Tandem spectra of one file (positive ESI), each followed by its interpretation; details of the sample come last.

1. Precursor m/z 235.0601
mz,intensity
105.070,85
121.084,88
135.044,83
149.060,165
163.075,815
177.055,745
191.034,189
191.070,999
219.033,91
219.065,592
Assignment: C12H11O5+; most likely C12H10O5 as [M+H]+. No structure assigned. Retention 9.8 min.
Fragment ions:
  191.070 C11H11O3+ (loss of CO2)
  191.034 C10H7O4+ (loss of C2H4O)
  177.055 C10H9O3+ (loss of C2H2O2)
  163.075 C10H11O2+ (loss of C2O3)
  149.060 C9H9O2+ (loss of C3H2O3)
  135.044 C8H7O2+
  105.070 C8H9+

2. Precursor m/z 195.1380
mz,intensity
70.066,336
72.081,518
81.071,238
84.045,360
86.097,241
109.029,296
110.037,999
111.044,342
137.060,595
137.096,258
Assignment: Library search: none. No confident formula. Small ions: 137.096 C9H13O+, 111.044 C6H7O2+, 109.029 C6H5O2+, 86.097 C5H12N+, 81.071 C6H9+, 72.081 C4H10N+. Commonly read as 86.097 (leucine or isoleucine immonium), though other structures fit. Retention 9.8 min.

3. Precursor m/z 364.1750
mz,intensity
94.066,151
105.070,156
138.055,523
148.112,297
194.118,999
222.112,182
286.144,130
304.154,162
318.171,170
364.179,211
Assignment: C19H26NO6+; most likely C19H25NO6 as [M+H]+. No structure assigned. A better scan would help confirm this. Retention 9.8 min.
Fragment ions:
  364.179 C19H26NO6+ precursor
  318.171 C18H24NO4+ (loss of CH2O2)
  304.154 C17H22NO4+ (loss of C2H4O2)
  286.144 C17H20NO3+ (loss of C2H6O3)
  222.112 C12H16NO3+
  194.118 C11H16NO2+
  148.112 C10H14N+
  138.055 C7H8NO2+
  105.070 C8H9+
  94.066 C6H8N+
Possible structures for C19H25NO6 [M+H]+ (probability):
  0.17 CC=CC=CC=CC(O)=C1C(=O)C(CC(O)(C(=O)O)C(C)C)N(C)C1=O (in silico)
  0.83 not listed

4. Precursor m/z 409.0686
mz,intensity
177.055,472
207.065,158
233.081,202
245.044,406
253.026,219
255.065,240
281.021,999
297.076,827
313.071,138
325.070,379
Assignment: Reads as metal adduct ion. Retention 9.8 min.

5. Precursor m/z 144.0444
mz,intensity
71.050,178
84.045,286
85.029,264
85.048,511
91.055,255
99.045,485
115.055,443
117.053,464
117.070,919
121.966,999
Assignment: Ion formula probably C9H6NO+. The call may need more than this one scan. Much of the strong signal is not assigned to this ion. Retention 9.8 min.

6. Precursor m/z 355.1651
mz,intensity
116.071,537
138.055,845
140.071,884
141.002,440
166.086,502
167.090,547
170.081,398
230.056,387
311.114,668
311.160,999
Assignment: C20H23N2O4+; most likely C20H22N2O4 as [M+H]+. No structure assigned. A better scan would help confirm this. Retention 9.8 min.
Fragment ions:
  170.081 C8H12NO3+
  166.086 C9H12NO2+
  140.071 C7H10NO2+
  138.055 C7H8NO2+
  116.071 C5H10NO2+

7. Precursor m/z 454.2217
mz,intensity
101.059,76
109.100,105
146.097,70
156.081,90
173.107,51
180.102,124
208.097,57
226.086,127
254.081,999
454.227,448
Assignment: Ion formula probably C26H32NO6+. A better scan would help confirm this. Retention 9.8 min.
Fragment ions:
  454.227 C26H32NO6+ precursor
  254.081 C15H12NO3+
  226.086 C14H12NO2+
  208.097 C11H14NO3+
  180.102 C10H14NO2+
  156.081 C11H10N+
  146.097 C10H12N+

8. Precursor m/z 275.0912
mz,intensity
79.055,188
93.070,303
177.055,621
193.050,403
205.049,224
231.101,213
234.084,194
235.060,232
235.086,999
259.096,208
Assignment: Ion formula probably C15H15O5+. This ion alone may not settle the call. Retention 9.9 min.
Fragment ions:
  205.049 C11H9O4+ (loss of C4H6O)
  193.050 C10H9O4+ (loss of C5H6O)
  177.055 C10H9O3+ (loss of C5H6O2)
  93.070 C7H9+
  79.055 C6H7+

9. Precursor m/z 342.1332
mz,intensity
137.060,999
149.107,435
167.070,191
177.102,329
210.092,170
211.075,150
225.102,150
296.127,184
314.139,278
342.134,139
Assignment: Ion formula probably C19H20NO5+. Retention 9.9 min.
Fragment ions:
  342.134 C19H20NO5+ precursor
  314.139 C18H20NO4+ (loss of CO)
  211.075 C14H11O2+
  210.092 C14H12NO+
  167.070 C9H11O3+
  137.060 C8H9O2+

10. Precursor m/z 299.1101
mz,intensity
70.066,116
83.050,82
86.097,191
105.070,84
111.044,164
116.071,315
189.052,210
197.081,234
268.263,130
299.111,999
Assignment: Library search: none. No confident formula. Small ions: 116.071 C5H10NO2+, 111.044 C6H7O2+, 105.070 C8H9+, 86.097 C5H12N+, 83.050 C5H7O+, 70.066 C4H8N+. Commonly read as 86.097 (leucine or isoleucine immonium), 70.066 (proline immonium), though other structures fit. Retention 9.9 min.

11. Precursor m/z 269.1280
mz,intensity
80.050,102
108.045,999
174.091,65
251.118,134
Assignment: Ion formula probably C16H17N2O2+. A better scan would help confirm this. Retention 9.9 min.
Fragment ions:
  251.118 C16H15N2O+ (loss of H2O)
  174.091 C11H12NO+ (loss of C5H5NO)
  108.045 C6H6NO+
  80.050 C5H6N+

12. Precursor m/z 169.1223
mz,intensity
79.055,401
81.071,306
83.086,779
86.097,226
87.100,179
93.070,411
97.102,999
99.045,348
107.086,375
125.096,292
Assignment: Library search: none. No confident formula. Small ions: 125.096 C8H13O+, 107.086 C8H11+, 99.045 C5H7O2+, 97.102 C7H13+, 93.070 C7H9+, 83.086 C6H11+, 81.071 C6H9+, 79.055 C6H7+. Retention 9.9 min.

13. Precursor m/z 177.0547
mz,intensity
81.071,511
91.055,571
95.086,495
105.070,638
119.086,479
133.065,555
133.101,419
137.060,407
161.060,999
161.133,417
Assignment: The ion is C10H9O3+. Retention 9.9 min.

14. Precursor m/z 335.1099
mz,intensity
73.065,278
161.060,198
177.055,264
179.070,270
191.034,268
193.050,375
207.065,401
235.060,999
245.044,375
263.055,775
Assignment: Reads as metal adduct ion. Retention 9.9 min.

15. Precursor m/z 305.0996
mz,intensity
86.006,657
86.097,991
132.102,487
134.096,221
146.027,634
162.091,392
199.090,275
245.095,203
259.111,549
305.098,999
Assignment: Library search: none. Tentative formulas, best first: C12H21N2O3S2+, score 0.38. Small ions: 162.091 C10H12NO+, 134.096 C9H12N+, 132.102 C6H14NO2+, 86.097 C5H12N+. Commonly read as 86.097 (leucine or isoleucine immonium), though other structures fit. Retention 10.0 min.

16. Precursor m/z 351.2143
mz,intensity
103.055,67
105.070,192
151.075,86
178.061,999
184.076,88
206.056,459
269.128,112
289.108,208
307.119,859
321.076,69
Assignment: C18H32NaO5+; most likely C18H32O5 as [M+Na]+. No structure assigned. A better scan would help confirm this. Retention 10.0 min.
Fragment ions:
  151.075 C9H11O2+
  105.070 C8H9+
  103.055 C8H7+

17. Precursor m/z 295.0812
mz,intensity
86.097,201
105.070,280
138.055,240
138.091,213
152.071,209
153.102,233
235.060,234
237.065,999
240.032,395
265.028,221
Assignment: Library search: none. No confident formula. Mass differences fit C2H4O2 to 235.060. Small ions: 152.071 C8H10NO2+, 138.055 C7H8NO2+, 105.070 C8H9+, 86.097 C5H12N+. Commonly read as 86.097 (leucine or isoleucine immonium), though other structures fit. Retention 10.0 min.

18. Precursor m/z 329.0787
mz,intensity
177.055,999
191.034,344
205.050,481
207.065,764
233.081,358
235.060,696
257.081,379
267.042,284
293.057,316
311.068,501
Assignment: Tentatively Peyroisocoumarin A, COc1cc(O)c2c(=O)oc(CC(O)C(Cl)C(C)O)cc2c1 or a related isomer (C15H17ClO6, [M+H]+). Likely class: Isocoumarins and derivatives. Retention 10.1 min.
Fragment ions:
  293.057 C15H14ClO4+ (loss of 2 H2O)
  267.042 C13H12ClO4+ (loss of C2H6O2)
  257.081 C15H13O4+ (loss of H5ClO2)
  235.060 C12H11O5+ (loss of C3H7ClO)
  233.081 C13H13O4+ (loss of C2H5ClO2)
  207.065 C11H11O4+
  205.050 C11H9O4+
  191.034 C10H7O4+
  177.055 C10H9O3+
Possible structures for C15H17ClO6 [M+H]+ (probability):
  0.41 Peyroisocoumarin A, COc1cc(O)c2c(=O)oc(CC(O)C(Cl)C(C)O)cc2c1
  0.03 COc1cc(O)c2c(=O)oc(CC(O)CC(O)CCl)cc2c1 (in silico)
  0.56 not listed

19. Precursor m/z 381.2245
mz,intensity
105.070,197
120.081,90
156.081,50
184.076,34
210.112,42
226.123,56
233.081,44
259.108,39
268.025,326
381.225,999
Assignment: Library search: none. No confident formula. Small ions: 156.081 C11H10N+, 120.081 C8H10N+, 105.070 C8H9+. Commonly read as 120.081 (phenylalanine immonium), though other structures fit. Retention 10.1 min.

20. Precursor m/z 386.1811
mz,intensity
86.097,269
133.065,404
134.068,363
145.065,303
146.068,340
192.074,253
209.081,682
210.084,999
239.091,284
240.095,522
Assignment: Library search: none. No confident formula. Small ions: 86.097 C5H12N+. Commonly read as 86.097 (leucine or isoleucine immonium), though other structures fit. Retention 10.1 min.

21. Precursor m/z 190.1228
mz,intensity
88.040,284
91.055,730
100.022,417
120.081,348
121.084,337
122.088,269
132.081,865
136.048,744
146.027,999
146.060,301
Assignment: C12H16NO+; most likely C12H15NO as [M+H]+. No structure assigned. Much of the strong signal is not assigned to this ion. Retention 10.1 min.

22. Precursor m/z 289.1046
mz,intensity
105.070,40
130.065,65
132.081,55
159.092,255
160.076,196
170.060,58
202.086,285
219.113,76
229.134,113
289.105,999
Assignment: Ion formula probably C14H18NaO5+. A better scan would help confirm this. Retention 10.1 min.

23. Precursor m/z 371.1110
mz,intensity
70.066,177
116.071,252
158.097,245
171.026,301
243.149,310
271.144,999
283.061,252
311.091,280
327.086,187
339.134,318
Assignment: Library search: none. No confident formula. Mass differences fit C2H4O2 to 311.091. Small ions: 158.097 C11H12N+, 116.071 C5H10NO2+, 70.066 C4H8N+. Commonly read as 70.066 (proline immonium), though other structures fit. Retention 10.1 min.

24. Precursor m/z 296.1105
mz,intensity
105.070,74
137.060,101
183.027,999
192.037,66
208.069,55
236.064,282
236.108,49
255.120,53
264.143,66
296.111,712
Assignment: Ion formula probably C12H19NNaO6+. This ion alone may not settle the call. Retention 10.1 min.
Fragment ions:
  296.111 C12H19NNaO6+ precursor
  183.027 C6H8NaO5+
  137.060 C8H9O2+
  105.070 C8H9+

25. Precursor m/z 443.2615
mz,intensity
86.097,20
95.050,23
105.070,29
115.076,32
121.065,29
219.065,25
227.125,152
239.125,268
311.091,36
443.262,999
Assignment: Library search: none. No confident formula. Small ions: 121.065 C8H9O+, 115.076 C6H11O2+, 105.070 C8H9+, 95.050 C6H7O+, 86.097 C5H12N+. Retention 10.2 min.

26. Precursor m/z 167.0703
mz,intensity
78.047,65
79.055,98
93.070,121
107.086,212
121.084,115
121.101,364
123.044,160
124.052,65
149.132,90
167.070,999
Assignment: C9H11O3+; most likely C9H10O3 as [M+H]+. No structure assigned. Retention 10.2 min.
Fragment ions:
  167.070 C9H11O3+ precursor
  124.052 C7H8O2+•
  123.044 C7H7O2+ (loss of C2H4O)
  93.070 C7H9+ (loss of C2H2O3)
  79.055 C6H7+ (loss of C3H4O3)
  78.047 C6H6+•

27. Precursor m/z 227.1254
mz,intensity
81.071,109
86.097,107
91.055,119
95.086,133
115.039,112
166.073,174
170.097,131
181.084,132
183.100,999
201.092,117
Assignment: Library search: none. No confident formula. Mass differences fit C2H6O to 181.084. Small ions: 86.097 C5H12N+. Retention 10.2 min.

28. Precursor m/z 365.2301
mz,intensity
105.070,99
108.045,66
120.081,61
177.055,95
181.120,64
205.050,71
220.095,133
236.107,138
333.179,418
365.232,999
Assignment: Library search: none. No confident formula. Small ions: 120.081 C8H10N+, 108.045 C6H6NO+, 105.070 C8H9+. Retention 10.2 min.

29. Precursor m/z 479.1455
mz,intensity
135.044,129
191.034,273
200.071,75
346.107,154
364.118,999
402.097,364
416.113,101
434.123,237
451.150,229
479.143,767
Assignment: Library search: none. Tentative formulas, best first: C25H23N2O8+, score 0.16. Retention 10.2 min.

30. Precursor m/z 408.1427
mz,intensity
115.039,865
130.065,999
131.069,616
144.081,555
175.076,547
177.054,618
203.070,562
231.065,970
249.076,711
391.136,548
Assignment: Ion formula probably C23H22NO6+. A better scan would help confirm this. Retention 10.2 min.
Fragment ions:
  249.076 C13H13O5+
  231.065 C13H11O4+
  203.070 C12H11O3+
  177.054 C10H9O3+
  175.076 C11H11O2+
  144.081 C10H10N+
  130.065 C9H8N+
  115.039 C5H7O3+

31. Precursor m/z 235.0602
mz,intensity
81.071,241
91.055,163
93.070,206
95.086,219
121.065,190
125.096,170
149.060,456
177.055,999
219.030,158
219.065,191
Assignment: C12H11O5+; most likely C12H10O5 as [M+H]+. No structure assigned. Retention 10.2 min.
Fragment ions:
  219.030 C11H7O5+ (loss of CH4)
  177.055 C10H9O3+ (loss of C2H2O2)
  149.060 C9H9O2+ (loss of C3H2O3)
  121.065 C8H9O+
  91.055 C7H7+

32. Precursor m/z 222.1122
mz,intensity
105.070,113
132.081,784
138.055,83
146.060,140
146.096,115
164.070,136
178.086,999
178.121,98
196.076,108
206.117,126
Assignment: C12H16NO3+; most likely C12H15NO3 as [M+H]+. No structure assigned. Retention 10.2 min.
Fragment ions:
  178.086 C10H12NO2+ (loss of C2H4O)
  164.070 C9H10NO2+ (loss of C3H6O)
  146.096 C10H12N+ (loss of C2H4O3)
  146.060 C9H8NO+ (loss of C3H8O2)
  138.055 C7H8NO2+ (loss of C5H8O)
  132.081 C9H10N+ (loss of C3H6O3)
  105.070 C8H9+

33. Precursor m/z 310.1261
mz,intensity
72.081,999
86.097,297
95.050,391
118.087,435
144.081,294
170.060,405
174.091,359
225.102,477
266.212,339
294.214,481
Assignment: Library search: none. No confident formula. Small ions: 144.081 C10H10N+, 118.087 C5H12NO2+, 95.050 C6H7O+, 86.097 C5H12N+, 72.081 C4H10N+. Commonly read as 86.097 (leucine or isoleucine immonium), though other structures fit. Retention 10.3 min.

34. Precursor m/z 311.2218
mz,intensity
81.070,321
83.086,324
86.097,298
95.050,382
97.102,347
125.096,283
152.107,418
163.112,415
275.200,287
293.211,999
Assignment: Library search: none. No confident formula. Mass differences fit H2O to 293.211, 2 H2O to 275.200. Small ions: 125.096 C8H13O+, 97.102 C7H13+, 95.050 C6H7O+, 86.097 C5H12N+, 83.086 C6H11+, 81.070 C6H9+. Commonly read as 86.097 (leucine or isoleucine immonium), though other structures fit. Retention 10.3 min.

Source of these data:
Organism listed for the study: Streptomyces
Instrument: Q Exactive
Extract: methanol
Genotype: wild type
Dataset: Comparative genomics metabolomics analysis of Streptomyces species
